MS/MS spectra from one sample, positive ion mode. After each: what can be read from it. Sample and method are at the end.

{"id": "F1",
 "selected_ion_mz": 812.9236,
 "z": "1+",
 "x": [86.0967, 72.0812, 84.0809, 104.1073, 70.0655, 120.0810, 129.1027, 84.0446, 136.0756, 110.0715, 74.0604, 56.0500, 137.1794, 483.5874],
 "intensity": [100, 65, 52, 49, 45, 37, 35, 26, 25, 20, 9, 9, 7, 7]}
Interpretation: Low-mass fragments fit 129.1027 C6H13N2O+, 120.0810 C8H10N+, 110.0715 C5H8N3+, 104.1073 C5H14NO+, 86.0967 C5H12N+, 84.0809 C5H10N+, 84.0446 C4H6NO+, 74.0604 C3H8NO+, 72.0812 C4H10N+, 70.0655 C4H8N+, 56.0500 C3H6N+. Possible markers: 120.0810 (phenylalanine immonium), 110.0715 (histidine immonium), 104.1073 (choline). No confident formula. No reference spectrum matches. RT = 361 s

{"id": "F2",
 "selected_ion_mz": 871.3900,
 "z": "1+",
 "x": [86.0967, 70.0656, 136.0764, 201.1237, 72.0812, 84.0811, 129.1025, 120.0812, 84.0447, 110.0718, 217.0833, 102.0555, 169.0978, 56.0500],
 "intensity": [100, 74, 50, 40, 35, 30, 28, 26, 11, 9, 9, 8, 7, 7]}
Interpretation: Low-mass fragments fit 169.0978 C8H13N2O2+, 136.0764 C8H10NO+, 129.1025 C6H13N2O+, 120.0812 C8H10N+, 110.0718 C5H8N3+, 102.0555 C4H8NO2+, 86.0967 C5H12N+, 84.0811 C5H10N+, 84.0447 C4H6NO+, 72.0812 C4H10N+, 70.0656 C4H8N+, 56.0500 C3H6N+. Possible markers: 136.0764 (tyrosine immonium), 120.0812 (phenylalanine immonium), 86.0967 (leucine or isoleucine immonium). No confident formula. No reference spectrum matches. RT = 215 s

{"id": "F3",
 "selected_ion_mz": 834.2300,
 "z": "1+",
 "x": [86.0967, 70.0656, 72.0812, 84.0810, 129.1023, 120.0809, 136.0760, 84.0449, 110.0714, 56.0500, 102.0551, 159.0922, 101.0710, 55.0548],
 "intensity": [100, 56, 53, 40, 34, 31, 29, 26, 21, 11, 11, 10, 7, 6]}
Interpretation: Low-mass fragments fit 159.0922 C10H11N2+, 136.0760 C8H10NO+, 129.1023 C6H13N2O+, 120.0809 C8H10N+, 110.0714 C5H8N3+, 102.0551 C4H8NO2+, 101.0710 C4H9N2O+, 86.0967 C5H12N+, 84.0810 C5H10N+, 84.0449 C4H6NO+, 72.0812 C4H10N+, 70.0656 C4H8N+, 56.0500 C3H6N+, 55.0548 C4H7+. Possible markers: 136.0760 (tyrosine immonium), 120.0809 (phenylalanine immonium), 110.0714 (histidine immonium). No confident formula. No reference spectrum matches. RT = 340 s

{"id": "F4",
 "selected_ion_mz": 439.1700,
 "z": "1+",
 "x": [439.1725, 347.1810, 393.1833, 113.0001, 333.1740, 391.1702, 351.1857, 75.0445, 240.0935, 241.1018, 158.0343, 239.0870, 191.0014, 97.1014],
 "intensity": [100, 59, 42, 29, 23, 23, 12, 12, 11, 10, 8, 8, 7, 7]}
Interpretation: Low-mass fragments fit 97.1014 C7H13+, 75.0445 C3H7O2+. No confident formula. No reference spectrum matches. RT = 494 s

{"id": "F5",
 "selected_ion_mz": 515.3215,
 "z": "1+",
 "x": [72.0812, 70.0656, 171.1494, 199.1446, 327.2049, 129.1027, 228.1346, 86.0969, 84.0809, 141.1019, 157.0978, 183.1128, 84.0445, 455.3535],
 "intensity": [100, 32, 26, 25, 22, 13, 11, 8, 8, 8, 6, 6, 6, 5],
 "assignment": ["C4H10N+", "C4H8N+", "C9H19N2O+", "C10H19N2O2+", "C17H29NO5+•", "C6H13N2O+", "C10H18N3O3+", "C5H12N+", "C5H10N+", "C7H13N2O+", "C7H13N2O2+", "C9H15N2O2+", "C4H6NO+", ""]}
Interpretation: C23H43N6O7+; most likely C23H42N6O7 as [M+H]+. No structure assigned. Class: Carboxylic acids and derivatives. (p = 0.81). RT = 117 s.
Possible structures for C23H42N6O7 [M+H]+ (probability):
- 13% CC(NC(=O)C(NC(=O)C(C)NC(=O)CNC(=O)C(NC(=O)C(N)C(C)C)C(C)C)C(C)C)C(=O)O (in silico)
- 87% other

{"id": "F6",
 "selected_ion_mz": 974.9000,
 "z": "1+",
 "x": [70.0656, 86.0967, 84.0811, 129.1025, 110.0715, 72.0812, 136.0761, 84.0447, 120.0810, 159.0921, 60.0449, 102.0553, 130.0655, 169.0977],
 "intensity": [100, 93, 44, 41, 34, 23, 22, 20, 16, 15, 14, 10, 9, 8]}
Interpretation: Low-mass fragments fit 169.0977 C8H13N2O2+, 159.0921 C10H11N2+, 136.0761 C8H10NO+, 130.0655 C9H8N+, 129.1025 C6H13N2O+, 120.0810 C8H10N+, 110.0715 C5H8N3+, 102.0553 C4H8NO2+, 86.0967 C5H12N+, 84.0811 C5H10N+, 84.0447 C4H6NO+, 72.0812 C4H10N+, 70.0656 C4H8N+, 60.0449 C2H6NO+. Possible markers: 136.0761 (tyrosine immonium), 120.0810 (phenylalanine immonium), 110.0715 (histidine immonium). No confident formula. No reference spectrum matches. RT = 264 s

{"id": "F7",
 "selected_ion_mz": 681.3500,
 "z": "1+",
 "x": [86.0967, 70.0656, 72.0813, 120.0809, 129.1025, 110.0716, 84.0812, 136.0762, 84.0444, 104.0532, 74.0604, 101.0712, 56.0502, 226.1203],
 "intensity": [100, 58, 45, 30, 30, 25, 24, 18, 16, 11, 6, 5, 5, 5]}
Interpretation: Low-mass fragments fit 136.0762 C8H10NO+, 129.1025 C6H13N2O+, 120.0809 C8H10N+, 110.0716 C5H8N3+, 101.0712 C4H9N2O+, 86.0967 C5H12N+, 84.0812 C5H10N+, 84.0444 C4H6NO+, 74.0604 C3H8NO+, 72.0813 C4H10N+, 70.0656 C4H8N+, 56.0502 C3H6N+. Possible markers: 136.0762 (tyrosine immonium), 120.0809 (phenylalanine immonium), 110.0716 (histidine immonium). No confident formula. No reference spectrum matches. RT = 217 s

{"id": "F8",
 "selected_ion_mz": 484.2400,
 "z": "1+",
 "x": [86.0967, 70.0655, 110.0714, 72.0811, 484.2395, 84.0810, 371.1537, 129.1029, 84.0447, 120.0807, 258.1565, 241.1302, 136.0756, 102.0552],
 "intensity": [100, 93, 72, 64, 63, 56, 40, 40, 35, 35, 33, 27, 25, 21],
 "assignment": ["C5H12N+", "C4H8N+", "C5H8N3+", "C4H10N+", "C19H35N5NaO8+ (precursor)", "C5H10N+", "C13H24N4NaO7+ (loss of C6H11NO)", "C6H13N2O+", "C4H6NO+", "C8H10N+", "C10H20N5O3+", "C10H17N4O3+", "C8H10NO+", "C4H8NO2+"]}
Interpretation: Best ion formula, uncertain: C19H35N5NaO8+. Another ion of the same compound would help confirm this. (p = 0.65). RT = 152 s

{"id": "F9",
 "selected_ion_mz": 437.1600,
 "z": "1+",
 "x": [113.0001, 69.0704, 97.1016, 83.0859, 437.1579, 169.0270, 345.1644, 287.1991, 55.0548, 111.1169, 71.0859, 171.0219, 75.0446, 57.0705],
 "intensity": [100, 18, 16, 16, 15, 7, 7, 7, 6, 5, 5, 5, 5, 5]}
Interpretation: Low-mass fragments fit 111.1169 C8H15+, 97.1016 C7H13+, 83.0859 C6H11+, 71.0859 C5H11+, 69.0704 C5H9+, 55.0548 C4H7+. No confident formula. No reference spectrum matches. RT = 469 s

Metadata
Organism or sample type: Mus musculus
MS platform: Q Exactive
Method: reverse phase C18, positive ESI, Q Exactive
Extract: methanol-water (1:1)
Dataset: ABX 3D Mouse Plates 1-16
MassIVE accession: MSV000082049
